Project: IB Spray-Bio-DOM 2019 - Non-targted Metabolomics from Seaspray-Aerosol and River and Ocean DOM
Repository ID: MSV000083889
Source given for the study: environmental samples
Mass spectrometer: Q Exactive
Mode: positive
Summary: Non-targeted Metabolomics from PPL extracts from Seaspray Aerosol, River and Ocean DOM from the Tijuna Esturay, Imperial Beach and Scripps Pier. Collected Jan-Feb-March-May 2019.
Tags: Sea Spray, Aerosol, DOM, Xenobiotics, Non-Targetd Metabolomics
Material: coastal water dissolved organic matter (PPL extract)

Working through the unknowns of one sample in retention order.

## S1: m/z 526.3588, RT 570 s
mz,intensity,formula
87.0443,127,C4H7O2+
97.0650,38,
101.0599,35,
115.0756,116,C6H11O2+
145.0862,999,C7H13O3+
203.1278,32,
What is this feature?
Likely formula C25H48O10 ([M+NH4]+, ion C25H52NO10+). (p = 0.76)

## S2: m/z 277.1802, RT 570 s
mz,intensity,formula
81.0701,253,C6H9+
85.1014,314,C6H13+
91.0213,155,
93.0700,260,C7H9+
95.0856,316,C7H11+
105.0700,183,C8H9+
107.0856,286,C8H11+
109.1013,264,C8H13+
119.0857,220,C9H11+
121.1013,286,C9H13+
133.1013,243,
135.1169,207,C10H15+
145.1013,164,C11H13+
147.1169,189,C11H15+
149.1327,155,C11H17+
189.1638,153,C14H21+
213.1641,153,C16H21+
217.1590,160,C15H21O+
231.1747,246,C16H23O+
259.1332,999,
259.1695,478,C17H23O2+
277.1801,396,C17H25O3+ (precursor)
Which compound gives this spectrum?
The ion is C17H25O3+. (p = 0.99)

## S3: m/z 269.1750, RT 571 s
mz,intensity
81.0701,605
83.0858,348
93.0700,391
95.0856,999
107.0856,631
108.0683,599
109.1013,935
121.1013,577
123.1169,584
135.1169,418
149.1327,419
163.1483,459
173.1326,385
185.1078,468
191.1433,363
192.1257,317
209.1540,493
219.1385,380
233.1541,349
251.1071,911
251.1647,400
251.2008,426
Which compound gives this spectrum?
Precursor loses H2O to 251.1647, 2 H2O to 233.1541, C2H4O2 to 209.1540, C6H10O4 to 123.1169. Small ions: 163.1483 C12H19+, 149.1327 C11H17+, 135.1169 C10H15+, 123.1169 C9H15+, 121.1013 C9H13+, 109.1013 C8H13+, 107.0856 C8H11+, 95.0856 C7H11+, 93.0700 C7H9+, 83.0858 C6H11+, 81.0701 C6H9+. No confident formula. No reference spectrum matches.

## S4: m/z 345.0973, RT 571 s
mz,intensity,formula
81.0701,20,
95.0856,30,C7H11+
107.0856,19,
109.1013,22,
121.1013,20,
133.1014,18,
203.1069,67,
287.0553,26,C15H11O6+
315.0504,155,C16H11O7+
327.1591,25,
327.1963,28,
327.2324,20,
329.0662,26,C17H13O7+
330.0740,589,C17H14O7+•
345.0975,999,C18H17O7+ (precursor)
Best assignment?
[M+H]+ of C18H16O7; a weak lead is Pachypodol, COc1cc(O)c2c(=O)c(OC)c(-c3ccc(O)c(OC)c3)oc2c1 or something close to it. (p = 0.51).
Structure candidates for C18H16O7 [M+H]+, most likely first: Pachypodol, COc1cc(O)c2c(=O)c(OC)c(-c3ccc(O)c(OC)c3)oc2c1: 0.10; Ayanin, COc1cc(O)c2c(=O)c(OC)c(-c3ccc(OC)c(O)c3)oc2c1: 0.06; other: 0.84

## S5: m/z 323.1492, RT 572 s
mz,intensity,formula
81.0701,732,C6H9+
93.0700,432,C7H9+
95.0856,963,C7H11+
105.0700,373,C8H9+
107.0857,603,C8H11+
109.1013,699,C8H13+
119.0857,501,C9H11+
121.1013,581,C9H13+
123.1169,484,C9H15+
133.1013,475,
135.1170,425,C10H15+
145.1014,337,C11H13+
147.1170,420,C11H15+
199.0756,359,
217.0863,617,C13H13O3+
231.1018,908,C14H15O3+
259.0963,509,C15H15O4+
263.1288,354,C15H19O4+
287.2012,667,
291.1230,999,C16H19O5+
305.2118,613,
305.2480,369,
Identity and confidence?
Likely formula C17H22O6 ([M+H]+, ion C17H23O6+). (p = 0.89)

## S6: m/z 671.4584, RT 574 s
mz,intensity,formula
103.0755,180,C5H11O2+
115.0755,48,C6H11O2+
117.0911,123,C6H13O2+
131.0704,999,C6H11O3+
175.1333,38,
189.1124,31,
Identity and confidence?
Best ion formula, uncertain: C33H67O13+. Another ion of the same compound would help confirm this. (p = 0.77)

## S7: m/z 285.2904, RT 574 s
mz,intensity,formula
81.0701,100,C6H9+
83.0857,69,C6H11+
93.0700,51,C7H9+
95.0856,137,C7H11+
97.1013,48,C7H13+
105.0700,39,
107.0856,60,C8H11+
109.1013,109,C8H13+
119.0856,54,C9H11+
121.1012,57,C9H13+
123.1169,54,C9H15+
133.1013,59,
135.1168,47,C10H15+
147.1170,58,C11H15+
161.1327,38,
203.1796,61,
221.1903,56,
239.1439,39,
240.2325,999,C15H30NO+
249.1854,121,
267.1380,121,
285.2902,522,C17H37N2O+ (precursor)
Best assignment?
Likely N-[3-(Dimethylamino)propyl]dodecanamide, CCCCCCCCCCCC(=O)NCCCN(C)C or a close isomer (C17H36N2O, [M+H]+). (p = 0.71).
Structure candidates for C17H36N2O [M+H]+, most likely first: N-[3-(Dimethylamino)propyl]dodecanamide, CCCCCCCCCCCC(=O)NCCCN(C)C: 0.71; other: 0.29

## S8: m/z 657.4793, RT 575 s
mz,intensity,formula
81.0702,39,
87.0442,32,
97.0649,67,C6H9O+
99.0806,79,C6H11O+
101.0962,71,C6H13O+
115.0755,277,C6H11O2+
117.0911,999,C6H13O2+
157.1227,38,
175.1331,315,C9H19O3+
233.1751,83,C12H25O4+
Identity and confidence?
[M+H]+ of C33H68O12, probably PPG (11), CC(O)COC(C)COC(C)COC(C)COC(C)COC(C)COC(C)COC(C)COC(C)COC(C)COC(C)CO. Likely class: Organooxygen compounds. (p = 0.89).
Structure candidates for C33H68O12 [M+H]+, most likely first: PPG (11), CC(O)COC(C)COC(C)COC(C)COC(C)COC(C)COC(C)COC(C)COC(C)COC(C)COC(C)CO: 0.89; other: 0.11

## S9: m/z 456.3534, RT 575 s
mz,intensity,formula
87.0442,39,
89.0599,999,C4H9O2+
113.1325,35,
117.0911,49,C6H13O2+
133.0861,528,
157.1590,41,C10H21O+
177.1124,144,C8H17O4+
201.1850,79,C12H25O2+
245.2115,53,C14H29O3+
327.2016,83,C14H31O8+
439.3271,118,C22H47O8+
Which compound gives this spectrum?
[M+NH4]+ of C22H46O8; best candidate, uncertain: CCCCCCCCOCCOCCOCCOCCOCCOCCOCCO. (p = 0.50).
Structure candidates for C22H46O8 [M+NH4]+, most likely first: CCCCCCCCOCCOCCOCCOCCOCCOCCOCCO: 0.50; CCCCC(CC)COCCOCCOCCOCCOCCOCCOCCO: 0.07; other: 0.43

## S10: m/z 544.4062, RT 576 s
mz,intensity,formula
87.0442,63,C4H7O2+
89.0599,999,C4H9O2+
113.1327,39,
115.0755,57,C6H11O2+
117.0911,74,C6H13O2+
133.0861,518,
157.1590,45,C10H21O+
177.1124,163,C8H17O4+
201.1850,88,C12H25O2+
245.2114,50,C14H29O3+
527.3793,53,C26H55O10+
Best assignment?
[M+NH4]+ of C26H54O10; best candidate, uncertain: CCCCCCCCOCCOCCOCCOCCOCCOCCOCCOCCOCCO. (p = 0.65).
Structure candidates for C26H54O10 [M+NH4]+, most likely first: CCCCCCCCOCCOCCOCCOCCOCCOCCOCCOCCOCCO: 0.65; CCCCC(CC)COCCOCCOCCOCCOCCOCCOCCOCCOCCO: 0.04; other: 0.31

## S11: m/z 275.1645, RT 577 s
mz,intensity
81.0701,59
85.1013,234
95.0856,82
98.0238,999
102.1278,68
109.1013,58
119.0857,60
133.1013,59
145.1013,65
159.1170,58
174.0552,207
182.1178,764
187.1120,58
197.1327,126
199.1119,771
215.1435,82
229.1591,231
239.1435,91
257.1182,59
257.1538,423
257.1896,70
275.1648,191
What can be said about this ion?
Best ion formula, uncertain: C17H23O3+.

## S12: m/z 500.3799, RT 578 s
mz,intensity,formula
81.0702,110,C6H9+
83.0858,55,C6H11+
87.0443,75,C4H7O2+
89.0599,999,C4H9O2+
93.0701,77,C7H9+
95.0857,116,C7H11+
105.0700,58,C8H9+
107.0857,84,C8H11+
109.1015,86,C8H13+
117.0912,134,C6H13O2+
119.0856,62,C9H11+
121.1013,65,C9H13+
123.1171,48,C9H15+
133.0862,511,
133.1009,68,
145.1015,49,C11H13+
157.1592,50,C10H21O+
159.1173,65,C12H15+
177.1125,173,C8H17O4+
201.1850,102,C12H25O2+
245.2114,62,C14H29O3+
483.3530,92,C24H51O9+
What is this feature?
[M+NH4]+ of C24H50O9; best candidate, uncertain: CCCCCCCCOCCOCCOCCOCCOCCOCCOCCOCCO. This scan alone may not settle the call. (p = 0.58).
Structure candidates for C24H50O9 [M+NH4]+, most likely first: CCCCCCCCOCCOCCOCCOCCOCCOCCOCCOCCO: 0.58; other: 0.42

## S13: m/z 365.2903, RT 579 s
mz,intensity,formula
77.0059,240,
81.0702,311,C6H9+
93.0700,187,C7H9+
95.0857,367,C7H11+
103.0391,183,C4H7O3+
105.0700,158,C8H9+
107.0857,243,C8H11+
109.1014,259,C8H13+
115.1119,879,C7H15O+
117.0912,707,C6H13O2+
119.0857,193,C9H11+
121.1014,221,C9H13+
123.1170,162,C9H15+
133.1014,172,
135.1170,176,C10H15+
145.1015,143,C11H13+
147.1172,176,C11H15+
159.1170,149,C12H15+
173.1539,999,C10H21O2+
329.2109,144,
329.2481,201,
347.2080,138,
Which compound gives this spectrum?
Likely formula C19H40O6 ([M+H]+, ion C19H41O6+). (p = 0.89)

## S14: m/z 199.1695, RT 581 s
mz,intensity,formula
83.0857,107,C6H11+
86.0602,529,
87.0634,271,
97.1013,36,
107.0856,42,C8H11+
111.1169,999,C8H15+
113.0961,54,C7H13O+
121.1013,43,C9H13+
143.0856,32,
157.1014,37,
171.1170,44,
181.1590,35,
What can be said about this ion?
Likely formula C12H22O2 ([M+H]+, ion C12H23O2+). (p = 0.85)

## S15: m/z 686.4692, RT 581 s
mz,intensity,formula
103.0755,149,C5H11O2+
106.0865,32,
115.0755,117,C6H11O2+
117.0912,94,C6H13O2+
131.0705,999,C6H11O3+
175.1332,31,
189.1124,47,C9H17O4+
Identity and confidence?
Best ion formula, uncertain: C33H68NO13+. (p = 0.68)

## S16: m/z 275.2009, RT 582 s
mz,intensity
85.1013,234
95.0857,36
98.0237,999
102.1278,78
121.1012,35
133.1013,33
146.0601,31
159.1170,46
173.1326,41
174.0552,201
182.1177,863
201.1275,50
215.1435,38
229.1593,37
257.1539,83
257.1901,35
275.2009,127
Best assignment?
The ion is C18H27O2+. Much of the strong signal is not assigned to this ion.

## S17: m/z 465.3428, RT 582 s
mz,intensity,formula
81.0702,999,C6H9+
83.0858,408,C6H11+
93.0701,614,C7H9+
95.0857,884,C7H11+
97.0650,347,C6H9O+
99.0806,624,C6H11O+
105.0701,387,C8H9+
107.0857,804,C8H11+
109.1013,668,C8H13+
115.0755,519,C6H11O2+
119.0857,500,C9H11+
121.1013,668,C9H13+
123.1169,486,C9H15+
131.0856,301,C10H11+
133.1014,423,
135.1170,801,C10H15+
141.1276,354,C9H17O+
145.1013,421,C11H13+
147.1171,387,C11H15+
149.1327,309,C11H17+
157.1225,883,C9H17O2+
159.1170,407,C12H15+
What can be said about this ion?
Best ion formula, uncertain: C24H49O8+. (p = 0.51)

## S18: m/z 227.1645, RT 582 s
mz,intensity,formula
79.0544,300,C6H7+
81.0701,244,C6H9+
83.0857,184,C6H11+
93.0700,615,C7H9+
95.0856,471,C7H11+
97.0649,277,C6H9O+
107.0856,501,C8H11+
109.1013,436,C8H13+
111.0805,160,C7H11O+
121.1013,352,C9H13+
123.1169,181,C9H15+
133.1013,164,
135.1169,999,C10H15+
139.0755,174,C8H11O2+
149.1327,948,C11H17+
151.1119,239,C10H15O+
151.1482,281,C11H19+
153.1275,705,C10H17O+
177.1275,301,C12H17O+
191.1795,244,
195.1381,156,C12H19O2+
209.1533,214,C13H21O2+
Annotation?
[M+H]+ of C13H22O3; a weak lead is Methyl dihydrojasmonate, CCCCCC1C(=O)CCC1CC(=O)OC or something close to it. (p = 0.50).
Structure candidates for C13H22O3 [M+H]+, most likely first: Methyl dihydrojasmonate, CCCCCC1C(=O)CCC1CC(=O)OC: 0.44; other: 0.56

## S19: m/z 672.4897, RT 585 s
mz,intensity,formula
87.0443,42,C4H7O2+
97.0650,230,C6H9O+
99.0807,42,C6H11O+
101.0964,31,
115.0756,999,C6H11O2+
117.0549,31,
117.0912,291,C6H13O2+
173.1176,45,C9H17O3+
175.1333,103,C9H19O3+
233.1753,38,
Best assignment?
Likely formula C33H66O12 ([M+NH4]+, ion C33H70NO12+). (p = 0.85).
Structure candidates for C33H66O12 [M+NH4]+, most likely first: CC(O)COC(C)COC(C)COC(C)COC(C)COC(C)COC(C)COC(C)COC(C)COC(C)COCC1CO1 (in silico): 0.13; other: 0.87

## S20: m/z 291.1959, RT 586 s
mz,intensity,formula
81.0702,433,C6H9+
93.0701,299,C7H9+
95.0857,538,C7H11+
105.0701,239,C8H9+
107.0857,362,C8H11+
109.1014,398,C8H13+
119.0857,307,C9H11+
121.1014,376,C9H13+
123.1170,229,C9H15+
133.1014,281,
135.1170,295,C10H15+
145.1015,207,C11H13+
147.1171,275,C11H15+
149.1328,243,C11H17+
159.1172,191,C12H15+
161.1328,200,C12H17+
227.1797,238,C17H23+
245.1906,361,C17H25O+
273.1492,999,
273.1853,718,C18H25O2+
273.2213,209,
291.1955,621,C18H27O3+ (precursor)
Annotation?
The ion is C18H27O3+. (p = 1.00)

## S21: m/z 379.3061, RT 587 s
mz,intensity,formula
81.0702,833,C6H9+
89.0599,349,C4H9O2+
93.0701,539,C7H9+
95.0857,976,C7H11+
105.0701,443,C8H9+
107.0857,637,C8H11+
109.1014,813,C8H13+
117.0548,592,C5H9O3+
119.0858,551,C9H11+
121.1014,627,C9H13+
123.1170,469,C9H15+
133.1015,556,
135.1170,546,C10H15+
145.1018,473,C11H13+
145.1225,999,C8H17O2+
147.1171,459,C11H15+
149.1328,368,C11H17+
159.1172,437,C12H15+
161.1328,363,C12H17+
343.2269,436,
343.2646,490,
361.2288,380,
What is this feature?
Best ion formula, uncertain: C20H43O6+. This spectrum alone may not be enough to confirm it. (p = 0.58).
Structure candidates for C20H42O6 [M+H]+, most likely first: 2-[2-[2-[2-(2-decoxyethoxy)ethoxy]ethoxy]ethoxy]ethanol, CCCCCCCCCCOCCOCCOCCOCCOCCO: 0.20; other: 0.80

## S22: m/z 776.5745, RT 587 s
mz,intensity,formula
101.0600,117,C5H9O2+
103.0756,999,C5H11O2+
115.0756,78,C6H11O2+
117.0912,337,C6H13O2+
131.0704,31,
161.1176,359,C8H17O3+
175.1333,114,C9H19O3+
219.1595,71,C11H23O4+
233.1750,35,
What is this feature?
Likely formula C38H78O14 ([M+NH4]+, ion C38H82NO14+). (p = 0.83).
Structure candidates for C38H78O14 [M+NH4]+, most likely first: CC(O)COC(C)COC(C)COC(C)COC(C)COC(C)COC(C)COC(C)COC(C)COC(C)COC(C)COC(C)COCCO (in silico): 0.06; CCOCC(O)COC(C)COC(C)COC(C)COC(C)COC(C)COC(C)COC(C)COC(C)COC(C)COC(C)COC(C)CO: 0.06; CC(CO)OCC(C)OCC(C)OCC(C)OCC(C)OCC(C)OCC(C)OCC(C)OCC(C)OCC(C)OCC(C)OCC(C)OCCO (in silico): 0.05; other: 0.83
